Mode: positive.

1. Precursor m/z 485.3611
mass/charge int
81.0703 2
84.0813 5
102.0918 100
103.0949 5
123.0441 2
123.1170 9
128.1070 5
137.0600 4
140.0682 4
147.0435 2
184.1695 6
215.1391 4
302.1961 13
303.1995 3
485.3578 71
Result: Fragments: 302.1961 C15H28NO5+, 102.0918 C5H12NO+. Likely CC1(C)CC(OC(=O)CCC(=O)OC2CC(C)(C)N(CCO)C(C)(C)C2)CC(C)(C)N1CCO (C26H48N2O6, [M+H]+). Eluted at 2.2 min.
Chance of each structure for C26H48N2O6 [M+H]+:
  CC1(C)CC(OC(=O)CCC(=O)OC2CC(C)(C)N(CCO)C(C)(C)C2)CC(C)(C)N1CCO: 0.71
  CCON1C(C)(C)CC(OC(=O)CCC(=O)OC2CC(C)(C)N(OCC)C(C)(C)C2)CC1(C)C: 0.04
  none of these: 0.25

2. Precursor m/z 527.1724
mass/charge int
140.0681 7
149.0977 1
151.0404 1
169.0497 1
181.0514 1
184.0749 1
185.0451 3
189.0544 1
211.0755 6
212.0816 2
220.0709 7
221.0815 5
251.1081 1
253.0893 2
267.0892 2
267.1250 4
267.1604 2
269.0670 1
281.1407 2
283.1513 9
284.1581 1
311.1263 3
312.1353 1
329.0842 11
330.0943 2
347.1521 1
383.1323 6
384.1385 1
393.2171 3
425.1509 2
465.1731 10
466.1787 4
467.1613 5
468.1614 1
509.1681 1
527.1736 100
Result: C22H32NaO13+; most likely C22H32O13 as [M+Na]+. No structure assigned. Eluted at 2.0 min.
Chance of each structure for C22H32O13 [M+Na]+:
  COc1cc(CC(O)CO)ccc1OC1OC(COC(=O)CC(C)(O)CC(=O)O)C(O)C(O)C1O (in silico): 0.10
  none of these: 0.90

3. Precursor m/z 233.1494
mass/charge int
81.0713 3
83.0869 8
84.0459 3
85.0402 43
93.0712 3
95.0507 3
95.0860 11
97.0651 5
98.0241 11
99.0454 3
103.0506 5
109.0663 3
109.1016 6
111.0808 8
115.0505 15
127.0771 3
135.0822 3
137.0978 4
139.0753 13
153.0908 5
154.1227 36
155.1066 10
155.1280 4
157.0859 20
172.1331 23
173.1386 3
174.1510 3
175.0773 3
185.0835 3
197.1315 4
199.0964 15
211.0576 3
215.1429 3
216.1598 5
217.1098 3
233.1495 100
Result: C10H21N2O4+; most likely C10H20N2O4 as [M+H]+. No structure assigned. Eluted at 1.7 min.

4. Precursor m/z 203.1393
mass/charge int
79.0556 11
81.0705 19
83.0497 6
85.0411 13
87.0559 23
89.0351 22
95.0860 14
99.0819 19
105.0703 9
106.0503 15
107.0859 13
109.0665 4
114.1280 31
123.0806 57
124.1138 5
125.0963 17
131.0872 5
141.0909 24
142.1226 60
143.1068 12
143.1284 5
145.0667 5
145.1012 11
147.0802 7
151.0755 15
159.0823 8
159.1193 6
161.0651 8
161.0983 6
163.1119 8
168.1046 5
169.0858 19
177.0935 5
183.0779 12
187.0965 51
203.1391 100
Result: The ion is C9H19N2O3+. This scan alone may not settle the call. Eluted at 2.0 min.

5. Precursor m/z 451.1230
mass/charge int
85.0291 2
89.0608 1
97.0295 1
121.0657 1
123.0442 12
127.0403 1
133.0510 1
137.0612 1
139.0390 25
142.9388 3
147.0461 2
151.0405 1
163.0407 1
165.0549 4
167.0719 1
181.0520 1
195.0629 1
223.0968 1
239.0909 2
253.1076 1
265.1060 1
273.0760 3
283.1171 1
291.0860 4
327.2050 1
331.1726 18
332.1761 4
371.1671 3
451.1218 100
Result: Precursor loses SO3 to 371.1671. Small ions: 139.0390 C7H7O3+, 123.0442 C7H7O2+, 85.0291 C4H5O2+. Eluted at 1.7 min.

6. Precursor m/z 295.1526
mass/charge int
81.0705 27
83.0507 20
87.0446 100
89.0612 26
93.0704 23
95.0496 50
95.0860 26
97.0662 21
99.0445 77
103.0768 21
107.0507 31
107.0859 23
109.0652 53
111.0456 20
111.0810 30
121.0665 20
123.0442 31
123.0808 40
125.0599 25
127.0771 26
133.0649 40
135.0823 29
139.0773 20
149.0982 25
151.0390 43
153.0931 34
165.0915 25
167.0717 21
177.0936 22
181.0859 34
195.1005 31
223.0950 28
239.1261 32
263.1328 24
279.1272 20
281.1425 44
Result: Tentative composition C16H23O5+. The call may need more than this one scan. Eluted at 2.0 min.

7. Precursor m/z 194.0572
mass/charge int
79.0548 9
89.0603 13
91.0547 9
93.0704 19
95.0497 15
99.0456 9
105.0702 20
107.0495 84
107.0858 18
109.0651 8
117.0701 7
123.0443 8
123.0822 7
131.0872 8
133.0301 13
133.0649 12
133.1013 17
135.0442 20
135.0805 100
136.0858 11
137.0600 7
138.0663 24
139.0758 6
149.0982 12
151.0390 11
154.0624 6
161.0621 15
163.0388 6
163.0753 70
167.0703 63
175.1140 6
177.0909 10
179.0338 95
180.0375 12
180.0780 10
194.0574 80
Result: Small ions: 138.0663 C6H8N3O+, 95.0497 C6H7O+, 91.0547 C7H7+, 89.0603 C4H9O2+, 79.0548 C6H7+. Eluted at 1.8 min.

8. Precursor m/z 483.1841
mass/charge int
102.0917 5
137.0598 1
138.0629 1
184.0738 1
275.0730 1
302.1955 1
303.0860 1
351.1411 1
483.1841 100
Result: Precursor loses C5H8O4 to 351.1411. The ion is C21H32NaO11+. This scan alone may not settle the call. Eluted at 2.2 min.

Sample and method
Organism: Homo sapiens
Instrument: Q Exactive
Preparation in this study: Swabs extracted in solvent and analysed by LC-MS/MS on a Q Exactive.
Area: left
Material: skin swab
Title: MS Group 3 through 3
